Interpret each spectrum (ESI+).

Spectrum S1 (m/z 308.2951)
55.0546 = 0.006 "C4H7+"
67.0544 = 0.006 "C5H7+"
69.0700 = 0.009 "C5H9+"
70.0652 = 0.018 "C4H8N+"
71.0492 = 0.007 "C4H7O+"
75.0441 = 0.006
81.0700 = 0.008 "C6H9+"
85.0285 = 0.047
95.0855 = 0.007 "C7H11+"
98.0602 = 0.009 "C5H8NO+"
100.0758 = 0.012 "C5H10NO+"
129.0547 = 0.015
147.0656 = 0.008
290.2843 = 0.020 "C20H36N+ (loss of H2O)"
291.1964 = 0.005
308.2945 = 1.000 "C20H38NO+ (precursor)"
Which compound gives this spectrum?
Composition C20H38NO+; not identified further. Estimated probability 0.99. Retention 5.9 min.

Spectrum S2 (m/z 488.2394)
86.0965 = 0.020 "C5H12N+"
97.0285 = 0.013 "C5H5O2+"
121.0285 = 0.059 "C7H5O2+"
153.1025 = 0.017 "C8H13N2O+"
163.0867 = 0.222 "C9H11N2O+"
164.0904 = 0.011
174.1156 = 0.013
177.0547 = 0.024 "C10H9O3+"
187.0867 = 0.026 "C11H11N2O+"
227.1182 = 0.017 "C14H15N2O+"
237.1109 = 0.022
255.1130 = 0.063 "C15H15N2O2+"
257.1287 = 0.019 "C15H17N2O2+"
271.1078 = 0.012 "C15H15N2O3+"
273.1232 = 0.014 "C15H17N2O3+"
283.1082 = 0.023 "C16H15N2O3+"
295.1440 = 0.019 "C18H19N2O2+"
311.1393 = 0.045 "C18H19N2O3+"
313.1549 = 0.014 "C18H21N2O3+"
329.1497 = 0.056 "C18H21N2O4+"
339.1340 = 0.025 "C19H19N2O4+"
357.1447 = 0.026 "C19H21N2O5+"
366.1815 = 0.017 "C21H24N3O3+"
375.1918 = 0.011 "C20H27N2O5+"
412.1875 = 0.011 "C22H26N3O5+ (loss of C3H8O2)"
442.2337 = 0.014 "C24H32N3O5+ (loss of CH2O2)"
470.2285 = 0.019 "C25H32N3O6+ (loss of H2O)"
488.2396 = 1.000 "C25H34N3O7+ (precursor)"
Annotation?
Ion C25H34N3O7+, likely [M+H]+ of C25H33N3O7; structure open. Estimated probability 0.85. Retention 3.5 min.

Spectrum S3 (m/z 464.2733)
84.0808 = 0.049 "C5H10N+"
85.0648 = 0.139 "C5H9O+"
95.0855 = 0.055 "C7H11+"
107.0855 = 0.042 "C8H11+"
113.0597 = 0.117 "C6H9O2+"
123.0805 = 0.051 "C8H11O+"
184.1332 = 0.057 "C10H18NO2+"
212.1283 = 0.147 "C11H18NO3+"
234.1102 = 0.044 "C11H17NNaO3+"
247.1419 = 0.107 "C12H20N2NaO2+"
252.1206 = 0.067 "C11H19NNaO4+"
267.1748 = 0.051 "C19H23O+"
269.1900 = 0.078 "C19H25O+"
281.2262 = 0.069 "C21H29+"
285.1850 = 0.052 "C19H25O2+"
297.2202 = 0.046 "C19H27N3+•"
299.2366 = 0.099 "C21H31O+"
347.1941 = 0.399 "C17H28N2NaO4+"
348.1971 = 0.046
364.2206 = 0.096 "C17H31N3NaO4+"
409.2731 = 0.070
411.2895 = 0.050
427.2845 = 0.112
428.2865 = 0.053
429.2994 = 0.049
445.2947 = 0.103
447.3116 = 0.124
464.2718 = 1.000 "C22H39N3NaO6+ (precursor)"
Best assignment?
Ion C22H39N3NaO6+, likely [M+Na]+ of C22H39N3O6; structure open. A better scan would help confirm this. Estimated probability 0.89. Retention 4.7 min.

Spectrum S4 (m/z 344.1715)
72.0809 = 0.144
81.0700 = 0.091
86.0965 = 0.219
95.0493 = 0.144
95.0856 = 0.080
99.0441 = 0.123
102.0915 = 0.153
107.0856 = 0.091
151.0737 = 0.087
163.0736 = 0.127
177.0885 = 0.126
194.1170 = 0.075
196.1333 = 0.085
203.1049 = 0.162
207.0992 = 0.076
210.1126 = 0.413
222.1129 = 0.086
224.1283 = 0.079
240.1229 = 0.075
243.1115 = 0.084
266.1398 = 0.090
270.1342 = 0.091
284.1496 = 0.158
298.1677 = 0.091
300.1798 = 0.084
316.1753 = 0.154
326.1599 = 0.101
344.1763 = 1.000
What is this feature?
Losses from the precursor: H2O to 326.1599, C2H4O2 to 284.1496. Low-mass fragments fit 107.0856 C8H11+, 102.0915 C5H12NO+, 99.0441 C5H7O2+, 95.0856 C7H11+, 95.0493 C6H7O+, 86.0965 C5H12N+, 81.0700 C6H9+, 72.0809 C4H10N+. Often a marker: 86.0965 (leucine or isoleucine immonium); isomers are possible. Retention 3.9 min.

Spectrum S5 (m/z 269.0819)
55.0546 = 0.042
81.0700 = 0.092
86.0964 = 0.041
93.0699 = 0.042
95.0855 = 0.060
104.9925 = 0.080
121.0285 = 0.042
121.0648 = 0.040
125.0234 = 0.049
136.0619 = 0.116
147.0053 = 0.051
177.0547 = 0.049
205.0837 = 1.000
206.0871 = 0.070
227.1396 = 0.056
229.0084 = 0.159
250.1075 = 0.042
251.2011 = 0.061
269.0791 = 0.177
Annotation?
Low-mass fragments fit 136.0619 C5H6N5+, 81.0700 C6H9+. Retention 2.4 min.

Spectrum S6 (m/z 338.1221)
69.0336 = 0.203 "C4H5O+"
69.0700 = 0.217 "C5H9+"
95.0857 = 0.199 "C7H11+"
120.0809 = 0.392
121.0285 = 0.232 "C7H5O2+"
123.1165 = 0.205 "C9H15+"
139.0726 = 0.336
142.0298 = 0.438
148.0608 = 0.305
151.0390 = 0.640 "C8H7O3+"
151.0728 = 0.292
162.0915 = 0.238 "C10H12NO+"
169.0538 = 0.310
179.0702 = 0.304 "C10H11O3+"
183.1016 = 0.401 "C10H15O3+"
187.0640 = 0.286
193.0975 = 0.390
193.1379 = 0.207
204.0634 = 0.204
207.0659 = 0.206 "C11H11O4+"
219.0637 = 0.880
220.0853 = 1.000
234.0738 = 0.308
235.0597 = 0.245 "C12H11O5+"
239.0193 = 0.351 "C10H7O7+ (loss of C6H13N)"
257.0677 = 0.228 "C14H11NO4+•"
303.0869 = 0.374 "C16H15O6+ (loss of H2O + NH3)"
321.0961 = 0.204 "C16H17O7+ (loss of NH3)"
Identity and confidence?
Ion formula probably C16H20NO7+. A better scan would help confirm this. Estimated probability 0.55. Retention 2.8 min.

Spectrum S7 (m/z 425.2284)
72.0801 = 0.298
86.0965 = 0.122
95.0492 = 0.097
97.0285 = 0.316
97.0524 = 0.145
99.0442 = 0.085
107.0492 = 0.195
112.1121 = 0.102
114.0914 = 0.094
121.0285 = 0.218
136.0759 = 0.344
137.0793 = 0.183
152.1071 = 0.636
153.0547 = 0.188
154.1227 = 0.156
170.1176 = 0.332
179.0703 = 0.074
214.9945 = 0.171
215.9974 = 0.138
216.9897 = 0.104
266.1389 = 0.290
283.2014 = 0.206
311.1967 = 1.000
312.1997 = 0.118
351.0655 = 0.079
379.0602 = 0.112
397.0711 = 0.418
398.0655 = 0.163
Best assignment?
Low-mass fragments fit 170.1176 C9H16NO2+, 154.1227 C9H16NO+, 153.0547 C8H9O3+, 152.1071 C9H14NO+, 136.0759 C8H10NO+, 114.0914 C6H12NO+, 112.1121 C7H14N+, 107.0492 C7H7O+, 99.0442 C5H7O2+, 97.0285 C5H5O2+, 95.0492 C6H7O+, 86.0965 C5H12N+. Often a marker: 136.0759 (tyrosine immonium); isomers are possible. Retention 3.7 min.

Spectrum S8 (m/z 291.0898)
55.0546 = 0.080 "C4H7+"
79.0543 = 0.044 "C6H7+"
81.0337 = 0.044 "C5H5O+"
83.0492 = 0.092 "C5H7O+"
93.0700 = 0.053 "C7H9+"
95.0854 = 0.045 "C7H11+"
99.0442 = 0.134 "C5H7O2+"
109.0284 = 0.049 "C6H5O2+"
119.0857 = 0.207 "C9H11+"
121.0285 = 0.041 "C7H5O2+"
123.0441 = 0.053 "C7H7O2+"
123.0808 = 0.041 "C8H11O+"
127.0392 = 0.141 "C6H7O3+"
137.0962 = 0.089 "C9H13O+"
139.0392 = 0.048 "C7H7O3+"
145.0497 = 0.047 "C6H9O4+"
147.0806 = 0.077 "C10H11O+"
165.0912 = 0.183 "C10H13O2+"
183.1018 = 1.000 "C10H15O3+"
184.1052 = 0.062
245.0806 = 0.063
273.0775 = 0.042
273.9908 = 0.045
291.0870 = 0.053 "C12H19O6S+ (precursor)"
Annotation?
Ion formula probably C12H19O6S+. Estimated probability 0.59. Retention 1.7 min.

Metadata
Organism or sample type: Alternaria
Acquired on: Q Exactive
Run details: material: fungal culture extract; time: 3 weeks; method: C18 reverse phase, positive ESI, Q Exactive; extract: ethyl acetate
Project: Chemical and Genetic Fungal Diversity
Accession: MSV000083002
